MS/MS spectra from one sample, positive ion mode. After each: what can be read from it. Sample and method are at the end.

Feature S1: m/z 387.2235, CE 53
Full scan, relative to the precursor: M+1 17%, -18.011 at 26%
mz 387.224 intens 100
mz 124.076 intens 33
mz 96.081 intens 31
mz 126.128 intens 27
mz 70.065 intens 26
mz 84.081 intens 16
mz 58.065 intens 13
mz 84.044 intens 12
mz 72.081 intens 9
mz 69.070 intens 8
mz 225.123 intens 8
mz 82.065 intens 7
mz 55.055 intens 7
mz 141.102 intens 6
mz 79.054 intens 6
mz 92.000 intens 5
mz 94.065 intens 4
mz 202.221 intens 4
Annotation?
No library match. Formula candidates: C17H31N4O6+ (score 0.89, explains 93%). Top candidate: [M+H]+ of C17H30N4O6. If C17H31N4O6+: fragment formulas: 225.123 C11H17N2O3+, 141.102 C7H13N2O+, 126.128 C8H16N+, 124.076 C7H10NO+, 96.081 C6H10N+, 94.065 C6H8N+, 84.081 C5H10N+, 84.044 C4H6NO+, 82.065 C5H8N+, 79.054 C6H7+, 72.081 C4H10N+, 70.065 C4H8N+, 69.070 C5H9+, 58.065 C3H8N+, 55.055 C4H7+. Elutes at 4.7 min.

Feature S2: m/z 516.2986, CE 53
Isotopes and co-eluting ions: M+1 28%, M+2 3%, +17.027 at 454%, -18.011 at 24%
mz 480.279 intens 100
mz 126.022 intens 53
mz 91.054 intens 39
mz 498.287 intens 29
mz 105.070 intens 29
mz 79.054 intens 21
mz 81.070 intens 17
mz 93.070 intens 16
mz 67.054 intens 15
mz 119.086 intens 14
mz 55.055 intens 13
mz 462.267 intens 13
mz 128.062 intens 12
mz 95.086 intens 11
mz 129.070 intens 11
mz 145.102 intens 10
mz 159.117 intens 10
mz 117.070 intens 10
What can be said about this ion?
[M+H]+ of C26H45NO7S; a weak lead is taurohyocholic acid, CC(CCC(=O)NCCS(=O)(=O)O)C1CCC2C3C(O)C(O)C4CC(O)CCC4(C)C3CCC12C or something close to it. (p = 0.61). Elutes at 5.2 min.
Fragment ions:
  m/z 55.055 C4H7+
  m/z 67.054 C5H7+
  m/z 79.054 C6H7+
  m/z 81.070 C6H9+
  m/z 91.054 C7H7+
  m/z 93.070 C7H9+
  m/z 95.086 C7H11+
  m/z 105.070 C8H9+
  m/z 117.070 C9H9+
  m/z 119.086 C9H11+
  m/z 126.022 C2H8NO3S+
  m/z 128.062 C10H8+•
  m/z 129.070 C10H9+
  m/z 145.102 C11H13+
  m/z 159.117 C12H15+
  m/z 462.267 C26H40NO4S+ (loss of 3 H2O)
  m/z 480.279 C26H42NO5S+ (loss of 2 H2O)

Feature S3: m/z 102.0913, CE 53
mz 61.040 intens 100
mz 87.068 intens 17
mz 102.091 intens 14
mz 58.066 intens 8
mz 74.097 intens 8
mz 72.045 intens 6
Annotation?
Tentative composition C5H12NO+. Some main peaks are unassigned, so the spectrum may be mixed. The spectrum may be mixed. Elutes at 6.0 min.

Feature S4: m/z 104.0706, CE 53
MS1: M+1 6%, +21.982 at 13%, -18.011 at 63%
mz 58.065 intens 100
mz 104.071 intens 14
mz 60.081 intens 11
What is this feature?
Likely formula C4H9NO2 ([M+H]+, ion C4H10NO2+). (p = 0.71). Elutes at 6.0 min.
Fragment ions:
  m/z 58.065 C3H8N+ (loss of CH2O2)
  m/z 60.081 C3H10N+ (loss of CO2)
  m/z 104.071 C4H10NO2+ (precursor)
Ranked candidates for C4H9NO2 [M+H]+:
  Dimethylglycine, CN(C)CC(=O)O: 0.27
  N-Ethylglycine, CCNCC(=O)O: 0.06
  2-aminobutyric acid, CCC(N)C(=O)O: 0.04
  none of these: 0.63

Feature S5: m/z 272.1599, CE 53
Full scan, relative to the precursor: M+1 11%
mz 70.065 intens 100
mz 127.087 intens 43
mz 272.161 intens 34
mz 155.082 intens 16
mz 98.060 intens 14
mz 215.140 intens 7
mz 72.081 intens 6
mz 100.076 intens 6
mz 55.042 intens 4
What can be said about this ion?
[M+H]+ of C12H21N3O4; a weak lead is Gly-Pro-Val, CC(C)C(NC(=O)C1CCCN1C(=O)CN)C(=O)O or something close to it. (p = 0.66). Elutes at 4.5 min.
Fragment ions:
  m/z 70.065 C4H8N+
  m/z 72.081 C4H10N+
  m/z 98.060 C5H8NO+
  m/z 100.076 C5H10NO+
  m/z 127.087 C6H11N2O+
  m/z 155.082 C7H11N2O2+
  m/z 215.140 C10H19N2O3+ (loss of C2H3NO)
  m/z 272.161 C12H22N3O4+ (precursor)
Ranked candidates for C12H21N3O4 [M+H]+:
  Gly-Pro-Val, CC(C)C(NC(=O)C1CCCN1C(=O)CN)C(=O)O: 0.66
  none of these: 0.34

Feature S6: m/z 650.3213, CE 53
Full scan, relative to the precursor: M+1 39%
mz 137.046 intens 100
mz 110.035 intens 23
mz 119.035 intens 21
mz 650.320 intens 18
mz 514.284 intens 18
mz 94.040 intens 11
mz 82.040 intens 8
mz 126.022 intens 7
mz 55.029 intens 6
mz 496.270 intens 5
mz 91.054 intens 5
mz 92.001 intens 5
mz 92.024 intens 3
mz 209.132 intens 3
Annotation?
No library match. Formula candidates: C31H48N5O8S+ (score 0.27, explains 94%). Fragments with one fitting formula: 137.046 C5H5N4O+, 119.035 C5H3N4+, 110.035 C4H4N3O+, 94.040 C4H4N3+, 91.054 C7H7+, 82.040 C3H4N3+, 55.029 C2H3N2+. Elutes at 4.6 min.

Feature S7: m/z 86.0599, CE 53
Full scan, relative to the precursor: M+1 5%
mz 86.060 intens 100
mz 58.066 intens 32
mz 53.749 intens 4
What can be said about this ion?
The ion is C4H8NO+. This scan alone may not settle the call. (p = 0.97). Elutes at 4.3 min.
Fragment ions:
  m/z 58.066 C3H8N+ (loss of CO)
  m/z 86.060 C4H8NO+ (precursor)

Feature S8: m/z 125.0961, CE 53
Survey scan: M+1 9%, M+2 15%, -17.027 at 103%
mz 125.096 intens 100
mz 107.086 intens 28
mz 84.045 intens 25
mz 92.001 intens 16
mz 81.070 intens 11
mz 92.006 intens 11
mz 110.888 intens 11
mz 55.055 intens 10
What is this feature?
Tentative composition C8H13O+. Elutes at 3.8 min.

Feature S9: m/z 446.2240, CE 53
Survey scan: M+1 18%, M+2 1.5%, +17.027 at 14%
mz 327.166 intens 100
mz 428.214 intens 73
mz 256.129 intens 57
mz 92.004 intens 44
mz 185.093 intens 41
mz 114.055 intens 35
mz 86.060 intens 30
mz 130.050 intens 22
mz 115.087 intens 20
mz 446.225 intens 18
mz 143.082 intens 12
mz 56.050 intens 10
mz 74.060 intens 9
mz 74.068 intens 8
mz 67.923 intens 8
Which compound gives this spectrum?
Likely formula C18H31N5O8 ([M+H]+, ion C18H32N5O8+). (p = 0.75). Elutes at 3.8 min.
Fragment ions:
  m/z 56.050 C3H6N+
  m/z 74.060 C3H8NO+
  m/z 86.060 C4H8NO+
  m/z 114.055 C5H8NO2+
  m/z 115.087 C5H11N2O+
  m/z 130.050 C5H8NO3+
  m/z 143.082 C6H11N2O2+
  m/z 185.093 C8H13N2O3+
  m/z 256.129 C11H18N3O4+
  m/z 327.166 C14H23N4O5+
  m/z 428.214 C18H30N5O7+ (loss of H2O)
  m/z 446.225 C18H32N5O8+ (precursor)
Ranked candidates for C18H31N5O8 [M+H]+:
  CC(=O)NC(C)C(=O)NC(C)C(=O)NC(C)C(=O)NC(C)C(=O)NC(C(=O)O)C(C)O (in silico): 0.12
  none of these: 0.88

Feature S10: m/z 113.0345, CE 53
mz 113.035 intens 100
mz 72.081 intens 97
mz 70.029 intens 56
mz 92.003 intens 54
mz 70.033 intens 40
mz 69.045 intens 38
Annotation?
Tentative composition C4H5N2O2+. Elutes at 6.0 min.

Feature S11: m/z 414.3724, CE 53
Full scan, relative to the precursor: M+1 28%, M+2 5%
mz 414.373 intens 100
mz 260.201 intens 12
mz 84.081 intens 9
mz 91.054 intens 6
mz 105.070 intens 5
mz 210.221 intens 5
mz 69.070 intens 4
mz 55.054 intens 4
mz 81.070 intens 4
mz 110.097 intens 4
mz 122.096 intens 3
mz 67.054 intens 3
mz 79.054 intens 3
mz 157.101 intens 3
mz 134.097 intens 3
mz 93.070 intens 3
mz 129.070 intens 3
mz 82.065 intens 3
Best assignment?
Tentative composition C28H48NO+. This scan alone may not settle the call. (p = 0.79). Elutes at 3.8 min.
Fragment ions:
  m/z 55.054 C4H7+
  m/z 67.054 C5H7+
  m/z 69.070 C5H9+
  m/z 79.054 C6H7+
  m/z 81.070 C6H9+
  m/z 82.065 C5H8N+
  m/z 84.081 C5H10N+
  m/z 91.054 C7H7+
  m/z 93.070 C7H9+
  m/z 105.070 C8H9+
  m/z 110.097 C7H12N+
  m/z 122.096 C8H12N+
  m/z 129.070 C10H9+
  m/z 134.097 C9H12N+
  m/z 157.101 C12H13+
  m/z 210.221 C14H28N+
  m/z 260.201 C17H26NO+
  m/z 414.373 C28H48NO+ (precursor)

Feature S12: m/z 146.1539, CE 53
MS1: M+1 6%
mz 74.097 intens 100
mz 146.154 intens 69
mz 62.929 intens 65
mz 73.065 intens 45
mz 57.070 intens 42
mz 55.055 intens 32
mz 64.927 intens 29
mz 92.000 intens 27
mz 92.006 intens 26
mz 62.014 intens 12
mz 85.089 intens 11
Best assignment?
Likely formula C8H19NO ([M+H]+, ion C8H20NO+). (p = 0.84). Elutes at 5.3 min.
Fragment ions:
  m/z 55.055 C4H7+ (loss of C4H13NO)
  m/z 57.070 C4H9+ (loss of C4H11NO)
  m/z 73.065 C4H9O+ (loss of C4H11N)
  m/z 74.097 C4H12N+ (loss of C4H8O)
  m/z 146.154 C8H20NO+ (precursor)

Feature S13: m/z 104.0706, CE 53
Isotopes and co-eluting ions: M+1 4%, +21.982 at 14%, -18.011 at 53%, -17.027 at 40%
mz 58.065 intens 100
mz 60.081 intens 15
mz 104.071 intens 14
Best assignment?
Likely formula C4H9NO2 ([M+H]+, ion C4H10NO2+). (p = 0.71). Elutes at 5.7 min.
Fragment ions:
  m/z 58.065 C3H8N+ (loss of CH2O2)
  m/z 60.081 C3H10N+ (loss of CO2)
  m/z 104.071 C4H10NO2+ (precursor)
Ranked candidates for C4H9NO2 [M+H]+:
  Dimethylglycine, CN(C)CC(=O)O: 0.27
  N-Ethylglycine, CCNCC(=O)O: 0.04
  none of these: 0.69

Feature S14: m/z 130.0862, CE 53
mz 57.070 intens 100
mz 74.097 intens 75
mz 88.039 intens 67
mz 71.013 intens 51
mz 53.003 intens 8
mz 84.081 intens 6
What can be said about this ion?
Likely formula C6H11NO2 ([M+H]+, ion C6H12NO2+). (p = 0.90) The spectrum may be mixed. Elutes at 3.9 min.
Fragment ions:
  m/z 53.003 C3HO+ (loss of C3H11NO)
  m/z 57.070 C4H9+ (loss of C2H3NO2)
  m/z 71.013 C3H3O2+ (loss of C3H9N)
  m/z 74.097 C4H12N+ (loss of C2O2)
  m/z 84.081 C5H10N+ (loss of CH2O2)
  m/z 88.039 C3H6NO2+ (loss of C3H6)
Ranked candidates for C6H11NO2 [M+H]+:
  CC(C)NC(=O)C=CO (in silico): 0.09
  3-propoxyprop-2-enamide, CCCOC=CC(N)=O: 0.03
  3-hydroxy-N-propylprop-2-enamide, CCCNC(=O)C=CO: 0.03
  none of these: 0.85

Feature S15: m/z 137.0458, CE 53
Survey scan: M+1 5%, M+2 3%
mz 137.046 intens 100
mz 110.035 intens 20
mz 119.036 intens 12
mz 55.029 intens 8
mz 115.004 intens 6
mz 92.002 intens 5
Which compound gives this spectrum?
[M+H]+ of C5H4N4O; a weak lead is Allopurinol, Oc1ncnc2n[nH]cc12 or something close to it. (p = 0.52). Elutes at 5.9 min.
Fragment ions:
  m/z 55.029 C2H3N2+ (loss of C3H2N2O)
  m/z 110.035 C4H4N3O+ (loss of HCN)
  m/z 119.036 C5H3N4+ (loss of H2O)
  m/z 137.046 C5H5N4O+ (precursor)
Ranked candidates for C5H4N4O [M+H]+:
  Allopurinol, Oc1ncnc2n[nH]cc12: 0.41
  Hypoxanthine, Oc1ncnc2nc[nH]c12: 0.14
  none of these: 0.45

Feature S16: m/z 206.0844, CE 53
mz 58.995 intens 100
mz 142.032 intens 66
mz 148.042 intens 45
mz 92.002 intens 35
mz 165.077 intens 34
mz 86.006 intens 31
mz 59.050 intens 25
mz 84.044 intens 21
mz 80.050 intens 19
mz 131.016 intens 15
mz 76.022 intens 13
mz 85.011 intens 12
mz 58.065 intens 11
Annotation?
Likely formula C8H15NO3S ([M+H]+, ion C8H16NO3S+). (p = 0.85) The spectrum may be mixed. Elutes at 6.0 min.
Fragment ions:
  m/z 58.065 C3H8N+
  m/z 58.995 C2H3S+
  m/z 59.050 C3H7O+
  m/z 76.022 C2H6NS+
  m/z 80.050 C5H6N+
  m/z 84.044 C4H6NO+
  m/z 85.011 C4H5S+
  m/z 86.006 C3H4NS+
  m/z 131.016 C5H7O2S+ (loss of C3H9NO)
  m/z 142.032 C6H8NOS+ (loss of C2H8O2)
  m/z 148.042 C5H10NO2S+ (loss of C3H6O)
Ranked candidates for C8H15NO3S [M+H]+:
  CC(=O)CC(C)NC(CS)C(=O)O: 0.22
  CC(O)C(C)C1NC(C(=O)O)CS1 (in silico): 0.06
  none of these: 0.72

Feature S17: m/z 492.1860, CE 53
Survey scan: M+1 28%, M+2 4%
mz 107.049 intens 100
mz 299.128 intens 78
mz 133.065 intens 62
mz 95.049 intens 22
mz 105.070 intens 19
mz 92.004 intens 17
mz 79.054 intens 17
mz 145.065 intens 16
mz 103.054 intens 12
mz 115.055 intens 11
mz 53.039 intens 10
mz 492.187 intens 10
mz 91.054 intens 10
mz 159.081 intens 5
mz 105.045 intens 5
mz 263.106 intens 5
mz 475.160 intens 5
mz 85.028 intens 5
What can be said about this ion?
[M+NH4]+ of C24H26O10; a weak lead is Enterolactone 3'-glucuronide, O=C1OCC(Cc2cccc(O)c2)C1Cc1cccc(OC2OC(C(=O)O)C(O)C(O)C2O)c1 or something close to it. (p = 0.65). Elutes at 5.8 min.
Fragment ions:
  m/z 53.039 C4H5+
  m/z 79.054 C6H7+
  m/z 85.028 C4H5O2+
  m/z 91.054 C7H7+
  m/z 95.049 C6H7O+
  m/z 103.054 C8H7+
  m/z 105.070 C8H9+
  m/z 107.049 C7H7O+
  m/z 115.055 C9H7+
  m/z 133.065 C9H9O+
  m/z 145.065 C10H9O+
  m/z 159.081 C11H11O+
  m/z 263.106 C18H15O2+
  m/z 299.128 C18H19O4+
  m/z 475.160 C24H27O10+ (loss of NH3)
  m/z 492.187 C24H30NO10+ (precursor)
Ranked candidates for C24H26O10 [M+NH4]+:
  Enterolactone 3''-glucuronide, O=C1OCC(Cc2cccc(OC3OC(C(=O)O)C(O)C(O)C3O)c2)C1Cc1cccc(O)c1: 0.15
  Enterolactone 3'-glucuronide, O=C1OCC(Cc2cccc(O)c2)C1Cc1cccc(OC2OC(C(=O)O)C(O)C(O)C2O)c1: 0.14
  none of these: 0.71

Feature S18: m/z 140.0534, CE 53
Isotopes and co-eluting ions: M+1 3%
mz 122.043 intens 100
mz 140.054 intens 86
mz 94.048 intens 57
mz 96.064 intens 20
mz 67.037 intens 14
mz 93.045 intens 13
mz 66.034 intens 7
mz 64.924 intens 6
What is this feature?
Tentative composition C6H7N2O2+. What was isolated is the M+1 isotope of that ion. Elutes at 4.4 min.

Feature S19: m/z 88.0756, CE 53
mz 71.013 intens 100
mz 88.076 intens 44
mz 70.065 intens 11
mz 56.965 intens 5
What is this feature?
Likely formula C4H9NO ([M+H]+, ion C4H10NO+). Some main peaks are unassigned, so the spectrum may be mixed. The spectrum may be mixed. Elutes at 4.4 min.

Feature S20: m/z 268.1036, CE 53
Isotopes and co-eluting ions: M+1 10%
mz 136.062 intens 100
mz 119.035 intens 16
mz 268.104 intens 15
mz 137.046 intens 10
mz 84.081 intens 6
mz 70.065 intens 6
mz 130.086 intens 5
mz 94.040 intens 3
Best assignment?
Likely Adenosine, Nc1ncnc2c1ncn2C1OC(CO)C(O)C1O (C10H13N5O4, [M+H]+). Likely class: Purine nucleosides. (p = 0.83). Elutes at 4.2 min.
Fragment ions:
  m/z 70.065 C4H8N+
  m/z 84.081 C5H10N+
  m/z 119.035 C5H3N4+
  m/z 130.086 C6H12NO2+
  m/z 136.062 C5H6N5+ protonated adenine
  m/z 137.046 C5H5N4O+
  m/z 268.104 C10H14N5O4+ (precursor)
Ranked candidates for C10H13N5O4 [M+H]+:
  Adenosine, Nc1ncnc2c1ncn2C1OC(CO)C(O)C1O: 0.83
  none of these: 0.17

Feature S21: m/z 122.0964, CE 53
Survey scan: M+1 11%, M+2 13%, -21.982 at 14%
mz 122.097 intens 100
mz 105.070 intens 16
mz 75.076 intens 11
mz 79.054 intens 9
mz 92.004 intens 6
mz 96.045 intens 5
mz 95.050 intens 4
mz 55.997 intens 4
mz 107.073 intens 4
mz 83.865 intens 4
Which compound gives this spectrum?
The ion is C8H12N+. Elutes at 4.7 min.

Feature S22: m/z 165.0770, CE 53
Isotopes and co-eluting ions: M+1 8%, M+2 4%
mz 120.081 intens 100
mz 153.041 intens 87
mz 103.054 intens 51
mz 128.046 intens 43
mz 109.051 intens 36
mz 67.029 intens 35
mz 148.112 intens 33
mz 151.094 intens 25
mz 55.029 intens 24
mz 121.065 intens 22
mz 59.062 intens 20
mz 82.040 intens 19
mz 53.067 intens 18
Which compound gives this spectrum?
The ion is C7H9N4O+. This scan alone may not settle the call. Some main peaks are unassigned, so the spectrum may be mixed. Elutes at 4.4 min.

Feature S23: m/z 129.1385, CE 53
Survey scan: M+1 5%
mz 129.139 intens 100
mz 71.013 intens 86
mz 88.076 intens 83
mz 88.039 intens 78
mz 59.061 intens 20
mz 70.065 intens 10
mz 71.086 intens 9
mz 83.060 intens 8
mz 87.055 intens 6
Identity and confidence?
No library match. Formula: undetermined. Losses from the precursor: C3H9N to 70.065. Fragments with one fitting formula: 71.086 C5H11+, 70.065 C4H8N+, 59.061 C2H7N2+. Elutes at 4.3 min.

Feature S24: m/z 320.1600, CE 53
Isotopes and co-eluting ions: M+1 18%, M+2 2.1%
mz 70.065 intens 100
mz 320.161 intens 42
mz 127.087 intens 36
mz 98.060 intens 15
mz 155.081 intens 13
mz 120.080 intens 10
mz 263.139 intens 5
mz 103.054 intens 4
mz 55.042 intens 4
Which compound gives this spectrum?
[M+H]+ of C16H21N3O4; probably Gly-Pro-Phe, NCC(=O)N1CCCC1C(=O)NC(Cc1ccccc1)C(=O)O or a near isomer. (p = 0.77). Elutes at 4.3 min.
Fragment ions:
  m/z 70.065 C4H8N+
  m/z 98.060 C5H8NO+
  m/z 120.080 C8H10N+
  m/z 127.087 C6H11N2O+
  m/z 155.081 C7H11N2O2+
  m/z 263.139 C14H19N2O3+ (loss of C2H3NO)
  m/z 320.161 C16H22N3O4+ (precursor)
Ranked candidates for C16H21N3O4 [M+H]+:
  Gly-Pro-Phe, NCC(=O)N1CCCC1C(=O)NC(Cc1ccccc1)C(=O)O: 0.77
  none of these: 0.23

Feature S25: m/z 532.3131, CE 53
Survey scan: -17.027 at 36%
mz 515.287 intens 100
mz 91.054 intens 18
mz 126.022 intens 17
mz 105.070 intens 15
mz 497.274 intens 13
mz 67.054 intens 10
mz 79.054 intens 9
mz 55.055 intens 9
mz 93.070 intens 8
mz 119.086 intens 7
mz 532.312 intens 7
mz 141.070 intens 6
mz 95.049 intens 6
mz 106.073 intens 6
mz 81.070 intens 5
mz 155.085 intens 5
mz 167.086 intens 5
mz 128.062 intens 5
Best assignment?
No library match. Formula: undetermined. Losses from the precursor: NH3 to 515.287. Fragments with one fitting formula: 155.085 C12H11+, 141.070 C11H9+, 119.086 C9H11+, 105.070 C8H9+, 95.049 C6H7O+, 93.070 C7H9+, 91.054 C7H7+, 81.070 C6H9+, 79.054 C6H7+, 67.054 C5H7+, 55.055 C4H7+. Elutes at 5.7 min.

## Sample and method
Organism: Mus musculus
Mass spectrometer: Thermo Q Exactive Orbitrap
Study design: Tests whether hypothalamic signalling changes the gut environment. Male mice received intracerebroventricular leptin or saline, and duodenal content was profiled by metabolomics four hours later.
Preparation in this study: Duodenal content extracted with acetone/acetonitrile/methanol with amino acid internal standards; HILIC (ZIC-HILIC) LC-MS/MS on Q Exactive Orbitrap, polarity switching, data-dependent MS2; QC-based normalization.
Time: 4 h after injection
Material: duodenum intestinal content
Treatment: intracerebroventricular leptin
Dose: 3 µg per mouse
Title: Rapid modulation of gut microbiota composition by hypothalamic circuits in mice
